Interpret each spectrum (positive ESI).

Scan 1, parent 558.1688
84.043(99); 120.081(766) C8H10N+; 121.084(112); 122.025(224); 127.087(98) C6H11N2O+; 129.067(94); 129.105(115); 143.078(172); 146.095(145); 168.075(103); 169.131(99); 171.076(147) C7H11N2O3+; 176.107(153) C11H14NO+; 178.002(112); 189.030(154); 195.024(171); 221.128(373) C12H17N2O2+; 240.100(212); 269.093(206); 272.068(264); 274.077(99); 290.079(461); 310.051(137) C9H16N3O5S2+; 318.144(102); 348.056(104); 393.088(154); 411.103(235) C18H23N2O5S2+ (loss of C4H9N3O3); 457.182(153) C19H31N5O4S2+•; 512.156(175); 522.155(176); 523.151(127) C22H29N5O6S2+•; 530.170(372) C21H32N5O7S2+ (loss of CO); 531.165(95); 540.156(432) C22H30N5O7S2+ (loss of H2O); 541.149(136); 558.167(1000) precursor
Annotation?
Ion C22H32N5O8S2+, likely [M+H]+ of C22H31N5O8S2; structure open. Elutes at 2.1 min.

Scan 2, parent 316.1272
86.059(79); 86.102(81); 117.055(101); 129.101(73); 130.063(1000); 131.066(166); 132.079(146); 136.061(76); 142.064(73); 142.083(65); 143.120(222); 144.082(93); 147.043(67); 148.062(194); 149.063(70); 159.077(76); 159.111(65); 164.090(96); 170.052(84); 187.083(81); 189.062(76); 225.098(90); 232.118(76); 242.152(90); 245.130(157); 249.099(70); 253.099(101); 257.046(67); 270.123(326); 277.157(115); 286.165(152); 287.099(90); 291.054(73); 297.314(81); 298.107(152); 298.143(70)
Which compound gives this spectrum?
Ion formula probably C16H18N3O4+. This scan alone may not settle the call. Elutes at 2.0 min.

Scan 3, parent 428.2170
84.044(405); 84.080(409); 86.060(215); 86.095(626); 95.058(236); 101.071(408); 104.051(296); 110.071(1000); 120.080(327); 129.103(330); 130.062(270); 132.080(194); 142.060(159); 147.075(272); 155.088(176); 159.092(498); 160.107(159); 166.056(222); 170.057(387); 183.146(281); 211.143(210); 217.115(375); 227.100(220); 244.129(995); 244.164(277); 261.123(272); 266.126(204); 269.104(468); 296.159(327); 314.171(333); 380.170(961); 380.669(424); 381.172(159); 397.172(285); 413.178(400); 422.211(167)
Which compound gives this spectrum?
Precursor loses CH5N to 397.172. Small ions: 147.075 C5H11N2O3+, 142.060 C5H8N3O2+, 132.080 C9H10N+, 129.103 C6H13N2O+, 101.071 C4H9N2O+, 86.095 C5H12N+, 86.060 C4H8NO+, 84.080 C5H10N+, 84.044 C4H6NO+. Elutes at 2.3 min.

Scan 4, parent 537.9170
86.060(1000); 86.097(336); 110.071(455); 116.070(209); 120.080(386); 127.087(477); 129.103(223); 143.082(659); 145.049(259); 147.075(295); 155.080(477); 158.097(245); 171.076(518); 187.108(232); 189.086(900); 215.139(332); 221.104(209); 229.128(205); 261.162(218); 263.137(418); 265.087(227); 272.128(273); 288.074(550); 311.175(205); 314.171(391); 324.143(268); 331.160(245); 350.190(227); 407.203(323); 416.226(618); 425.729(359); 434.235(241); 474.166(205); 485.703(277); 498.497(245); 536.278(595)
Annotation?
Small ions: 158.097 C11H12N+, 147.075 C5H11N2O3+, 129.103 C6H13N2O+, 127.087 C6H11N2O+, 120.080 C8H10N+, 116.070 C5H10NO2+, 86.097 C5H12N+, 86.060 C4H8NO+. Elutes at 2.1 min.

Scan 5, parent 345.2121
84.080(117) C5H10N+; 86.095(430); 87.054(126); 129.101(534) C6H13N2O+; 132.102(673) C6H14NO2+; 143.117(475) C7H15N2O+; 144.083(126); 157.096(614) C7H13N2O2+ (loss of C8H16N2O3); 158.092(157) C6H12N3O2+ (loss of C9H17NO3); 169.099(117); 182.079(152) C7H10N4O2+•; 186.122(404) C8H16N3O2+ (loss of C7H13NO3); 189.122(1000) C8H17N2O3+ (loss of C7H12N2O2); 195.112(130) C10H15N2O2+ (loss of C5H14N2O3); 196.107(117) C9H14N3O2+ (loss of C6H15NO3); 197.167(117); 200.136(269); 201.143(126); 211.112(126); 214.116(390) C9H16N3O3+ (loss of C6H13NO2); 217.103(229); 223.076(148); 227.070(148); 227.142(220) C14H17N3+•; 246.142(789) C10H20N3O4+ (loss of C5H9NO); 247.147(170); 254.166(130); 269.099(126); 281.840(215); 299.216(139); 301.097(121); 315.116(265); 316.132(130); 327.186(166); 338.653(148); 345.212(529) precursor
Best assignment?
Ion formula probably C15H29N4O5+. This scan alone may not settle the call. Elutes at 2.0 min.
Possible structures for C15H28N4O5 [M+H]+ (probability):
- 10% Asn-Val-Leu, CC(C)CC(NC(=O)C(NC(=O)C(N)CC(N)=O)C(C)C)C(=O)O
- 9% Asn-Val-Ile, CCC(C)C(NC(=O)C(NC(=O)C(N)CC(N)=O)C(C)C)C(=O)O
- 81% other

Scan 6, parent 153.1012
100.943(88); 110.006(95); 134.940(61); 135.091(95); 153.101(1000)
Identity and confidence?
Ion formula probably C8H13N2O+. This scan alone may not settle the call. Elutes at 2.0 min.

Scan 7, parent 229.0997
125.070(196) C6H9N2O+ (loss of C4H8OS); 130.064(58) C9H8N+ (loss of CH9NO2S); 143.072(127) C10H9N+•; 144.078(67); 154.064(58); 158.096(512); 168.079(128); 181.096(1000) C9H13N2O2+ (loss of CH4S); 182.100(73); 188.071(67); 214.087(155); 229.099(123) precursor
Annotation?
Tentatively cyclo(methionylpropyl), CSCCC1NC(=O)C2CCCN2C1=O or a related isomer (C10H16N2O2S, [M+H]+). Class: Carboxylic acids and derivatives. Elutes at 2.2 min.
Possible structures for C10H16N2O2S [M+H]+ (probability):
- 61% cyclo(methionylpropyl), CSCCC1NC(=O)C2CCCN2C1=O
- 39% other

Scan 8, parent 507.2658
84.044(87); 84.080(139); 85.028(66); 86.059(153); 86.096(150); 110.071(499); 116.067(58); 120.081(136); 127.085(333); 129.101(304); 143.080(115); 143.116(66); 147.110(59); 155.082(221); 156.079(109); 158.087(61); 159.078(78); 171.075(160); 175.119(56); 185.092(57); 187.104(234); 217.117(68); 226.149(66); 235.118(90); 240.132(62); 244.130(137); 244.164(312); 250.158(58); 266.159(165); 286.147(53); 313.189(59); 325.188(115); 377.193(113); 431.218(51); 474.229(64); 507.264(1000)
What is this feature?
Small ions: 120.081 C8H10N+, 86.096 C5H12N+, 86.059 C4H8NO+, 84.080 C5H10N+, 84.044 C4H6NO+. Elutes at 2.2 min.

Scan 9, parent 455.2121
84.044(73) C4H6NO+; 86.059(87) C4H8NO+; 86.096(91) C5H12N+; 127.086(326) C6H11N2O+; 155.081(425) C7H11N2O2+; 158.095(101) C11H12N+; 167.080(53) C8H11N2O2+; 171.074(50); 181.096(172) C9H13N2O2+; 189.087(84) C7H13N2O4+; 215.138(1000) C10H19N2O3+; 216.140(79); 229.099(113) C18H13+; 231.112(171) C13H15N2O2+; 268.128(49) C12H18N3O4+ (loss of C8H13NO4); 302.171(123) C13H24N3O5+ (loss of C7H7NO3); 399.216(40)
What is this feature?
Ion formula probably C20H31N4O8+. Elutes at 2.2 min.
Possible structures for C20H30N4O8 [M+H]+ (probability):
- 11% CC(C)C(NC(=O)C1CCCN1C(=O)C(CCC(=O)O)NC(=O)C1CCC(=O)N1)C(=O)O (in silico)
- 89% other

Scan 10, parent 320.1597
84.043(64); 86.059(55) C4H8NO+; 86.097(152) C5H12N+; 110.069(68); 116.068(52); 120.080(206) C8H10N+; 121.042(46); 127.086(1000) C6H11N2O+ (loss of C10H11NO3); 129.102(101) C6H13N2O+ (loss of C10H9NO3); 130.063(87); 146.071(40) C8H8N3+ (loss of C8H14O4); 155.080(970) C7H11N2O2+ (loss of C9H11NO2); 156.080(134) C11H10N+ (loss of C5H12N2O4); 159.093(51); 166.085(78) C9H12NO2+ (loss of C7H10N2O2); 184.110(40); 186.124(51) C8H16N3O2+ (loss of C8H6O2); 208.095(52) C11H14NO3+ (loss of C5H8N2O); 209.098(64); 227.111(53); 263.138(299) C14H19N2O3+ (loss of C2H3NO); 264.111(49); 264.805(45); 274.156(69) C15H20N3O2+ (loss of CH2O2); 287.160(61); 303.132(44) C16H19N2O4+ (loss of NH3); 320.162(280) precursor
Best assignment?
[M+H]+ of C16H21N3O4; probably Gly-Pro-Phe, NCC(=O)N1CCCC1C(=O)NC(Cc1ccccc1)C(=O)O or a near isomer. Class: Polypeptides. Elutes at 2.2 min.
Possible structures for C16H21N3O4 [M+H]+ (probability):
- 71% Gly-Pro-Phe, NCC(=O)N1CCCC1C(=O)NC(Cc1ccccc1)C(=O)O
- 29% other

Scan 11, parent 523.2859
84.044(61) C4H6NO+; 84.081(58) C5H10N+; 86.059(158) C4H8NO+; 86.093(84); 110.071(87) C5H8N3+; 116.070(231) C5H10NO2+; 120.080(446) C8H10N+; 127.086(650) C6H11N2O+; 129.100(99); 136.072(90); 139.085(48); 143.080(58) C6H11N2O2+; 155.081(552) C7H11N2O2+; 156.080(69) C11H10N+; 169.099(46); 171.079(76) C12H11O+; 177.103(50); 199.074(49) C13H11O2+; 211.112(46) C15H15O+; 212.106(64) C14H14NO+; 215.139(350) C10H19N2O3+; 217.122(96) C14H17O2+; 252.135(134); 254.154(64) C17H20NO+; 260.126(101); 261.115(46); 263.140(310) C14H19N2O3+; 272.160(111) C12H22N3O4+; 309.153(136); 329.176(55); 369.212(222) C17H29N4O5+ (loss of C7H10N2O2); 466.273(53); 467.270(52); 505.276(71) C24H37N6O6+ (loss of H2O); 521.242(80); 523.287(1000) precursor
What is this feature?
Ion C24H39N6O7+, likely [M+H]+ of C24H38N6O7; structure open. This scan alone may not settle the call. Elutes at 2.2 min.
Possible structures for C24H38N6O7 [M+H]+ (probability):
- 10% CC(C)C(NC(=O)C1CCCN1C(=O)CNC(=O)C1CCCN1C(=O)C1CCCN1C(=O)CN)C(=O)O (in silico)
- 90% other

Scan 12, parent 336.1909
83.059(61) C4H7N2+; 84.045(42) C4H6NO+; 84.080(361) C5H10N+; 86.096(115) C5H12N+; 93.045(42) C5H5N2+; 101.107(42) C5H13N2+; 104.053(110); 110.070(761) C5H8N3+; 111.073(52); 115.085(69) C5H11N2O+; 120.080(255) C8H10N+; 129.101(231) C6H13N2O+; 130.084(140); 147.112(202) C6H15N2O2+ (loss of C11H11NO2); 155.092(59); 184.107(89) C8H14N3O2+ (loss of C9H12O2); 198.106(60); 217.133(167) C13H17N2O+ (loss of C4H9NO3); 223.107(96) C11H15N2O3+ (loss of C6H11NO); 226.128(322); 226.153(92) C11H20N3O2+ (loss of C6H6O2); 233.163(116) C14H21N2O+ (loss of C3H5NO3); 240.125(196) C15H16N2O+•; 244.165(1000) C11H22N3O3+ (loss of C6H4O); 245.128(106) C14H17N2O2+ (loss of C3H9NO2); 245.167(100); 247.132(50) C15H19O3+ (loss of C2H7N3O); 248.148(68); 250.129(43); 266.161(142) C14H22N2O3+•; 274.151(97); 298.154(126); 312.150(127); 313.187(41); 320.167(47)
What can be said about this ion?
Tentatively Leu-Phe-Gly, CC(C)CC(N)C(=O)NC(Cc1ccccc1)C(=O)NCC(=O)O or a related isomer (C17H25N3O4, [M+H]+). Class: Polypeptides. This scan alone may not settle the call. Elutes at 2.2 min.
Possible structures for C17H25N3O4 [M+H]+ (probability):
- 31% Leu-Phe-Gly, CC(C)CC(N)C(=O)NC(Cc1ccccc1)C(=O)NCC(=O)O
- 5% Ile-Phe-Gly, CCC(C)C(N)C(=O)NC(Cc1ccccc1)C(=O)NCC(=O)O
- 64% other

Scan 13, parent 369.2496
84.081(59) C5H10N+; 86.096(366) C5H12N+; 114.096(58); 130.065(51) C9H8N+; 184.055(43); 185.127(1000) C9H17N2O2+ (loss of C9H16N2O2); 186.131(86); 227.144(43) C16H19O+ (loss of C2H14N4O3); 239.074(43); 303.020(42); 303.061(110); 367.167(42)
What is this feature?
Ion formula probably C18H33N4O4+. Elutes at 1.9 min.

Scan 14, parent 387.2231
86.095(109) C5H12N+; 90.976(45); 107.050(41) C7H7O+; 115.086(41) C5H11N2O+; 116.071(96) C5H10NO2+; 127.084(145); 128.075(50); 131.079(50); 139.087(43) C7H11N2O+; 155.079(64); 173.086(41); 182.095(47) C13H12N+; 183.149(42) C10H19N2O+; 196.099(41); 227.135(77) C6H19N4O5+ (loss of C11H12O); 229.153(1000) C11H21N2O3+ (loss of C6H10N2O3); 230.155(111); 256.132(180) C16H18NO2+ (loss of CH13N3O4); 263.136(54); 269.150(54) C13H21N2O4+ (loss of C4H10N2O2); 270.124(58) C15H16N3O2+ (loss of C2H15NO4); 285.118(56) C11H17N4O5+ (loss of C6H14O); 286.176(185) C13H24N3O4+ (loss of C4H7NO2); 299.174(66); 304.133(46); 310.152(53); 312.080(42); 384.148(43); 387.225(151) precursor
What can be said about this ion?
Ion formula probably C17H31N4O6+. Elutes at 2.0 min.

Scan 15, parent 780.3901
104.052(27); 120.082(29) C8H10N+; 127.083(118); 155.080(189) C5H9N5O+•; 165.111(20) C7H17O4+; 169.135(98); 171.079(50); 173.090(22); 181.053(21) C12H7NO+•; 197.128(27) C10H17N2O2+; 203.102(48); 204.103(26); 211.107(22) C10H15N2O3+; 228.098(26); 230.113(22); 250.121(26); 254.147(40); 260.117(34); 268.129(57); 339.201(47); 352.205(20); 382.206(19); 424.216(20); 436.252(19); 456.242(62); 521.268(53); 531.131(22) C16H21N9O12+•; 578.293(38); 627.311(21); 679.283(43) C29H41N7O12+•; 723.036(21); 723.373(24) C33H53N7O11+•; 725.328(24) C30H47N9O12+•; 777.275(48); 778.269(36); 780.387(1000) precursor
Annotation?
Ion C34H54N9O12+, likely [M+H]+ of C34H53N9O12; structure open. This scan alone may not settle the call. Elutes at 2.1 min.

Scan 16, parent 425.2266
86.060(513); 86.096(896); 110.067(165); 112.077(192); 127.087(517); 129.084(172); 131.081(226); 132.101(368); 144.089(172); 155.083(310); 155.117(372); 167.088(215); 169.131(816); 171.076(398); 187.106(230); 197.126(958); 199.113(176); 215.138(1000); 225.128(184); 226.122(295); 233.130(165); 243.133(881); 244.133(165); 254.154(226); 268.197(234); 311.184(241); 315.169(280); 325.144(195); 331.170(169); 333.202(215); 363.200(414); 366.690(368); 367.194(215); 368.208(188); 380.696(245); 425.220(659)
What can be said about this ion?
Small ions: 86.096 C5H12N+, 86.060 C4H8NO+. Elutes at 2.1 min.

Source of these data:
Species named by the depositors: Homo sapiens
MS platform: maXis
Study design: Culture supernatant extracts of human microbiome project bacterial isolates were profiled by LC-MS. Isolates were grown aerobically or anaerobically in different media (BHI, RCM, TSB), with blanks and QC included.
This injection: medium: brain heart infusion broth; strain: Actinomyces graevenitzii C83; method: C18 reverse phase, positive ESI, maXis Impact HD; material: culture supernatant; extract: SPE, 100% methanol elution; setting: anaerobic
Title: HMP cultures full set
Keywords: bacteria, cultures, gut
Accession: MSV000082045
